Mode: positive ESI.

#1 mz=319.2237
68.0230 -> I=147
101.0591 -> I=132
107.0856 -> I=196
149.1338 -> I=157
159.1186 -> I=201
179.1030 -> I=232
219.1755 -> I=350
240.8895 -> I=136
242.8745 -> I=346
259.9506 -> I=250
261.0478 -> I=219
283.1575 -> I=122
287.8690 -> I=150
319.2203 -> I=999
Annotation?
Small ions: 107.0856 C8H11+. No confident formula. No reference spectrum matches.

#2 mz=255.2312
41.0386 -> I=591 <C3H5+>
55.0547 -> I=999 <C4H7+>
57.0694 -> I=596 <C4H9+ (C12H22O2 lost)>
69.0703 -> I=408 <C5H9+ (C11H22O2 lost)>
71.0862 -> I=739 <C5H11+ (C11H20O2 lost)>
73.0648 -> I=436 <C4H9O+ (C12H22O lost)>
81.0706 -> I=950 <C6H9+ (C10H22O2 lost)>
83.0878 -> I=382
95.0847 -> I=562 <C7H11+ (C9H20O2 lost)>
125.9242 -> I=346
135.1168 -> I=449 <C10H15+ (C6H16O2 lost)>
151.8522 -> I=323
163.1460 -> I=396
209.1572 -> I=415
Which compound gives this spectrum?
A weak lead: FA 16:1, C16H30O2, [M+H]+.

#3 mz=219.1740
41.0395 -> I=156 <C3H5+ (C12H18O lost)>
57.0701 -> I=999 <C4H9+ (C11H14O lost)>
84.9983 -> I=190
95.0855 -> I=166 <C7H11+ (C8H12O lost)>
97.1010 -> I=107 <C7H13+ (C8H10O lost)>
111.0811 -> I=149 <C7H11O+ (C8H12 lost)>
119.0853 -> I=173 <C9H11+ (C6H12O lost)>
123.0790 -> I=115
128.9132 -> I=112
163.1099 -> I=186
175.1022 -> I=156
189.1284 -> I=118
203.1416 -> I=599 <C14H19O+ (CH4 lost)>
219.1725 -> I=463 <precursor>
Identity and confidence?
Likely formula C15H22O ([M+H]+, ion C15H23O+).

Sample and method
Organism or sample type: Homo sapiens
Acquired on: 6545 Q-TOF LC/MS
Dataset: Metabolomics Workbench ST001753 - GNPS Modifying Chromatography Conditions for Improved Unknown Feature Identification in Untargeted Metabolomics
Keywords: GNPS
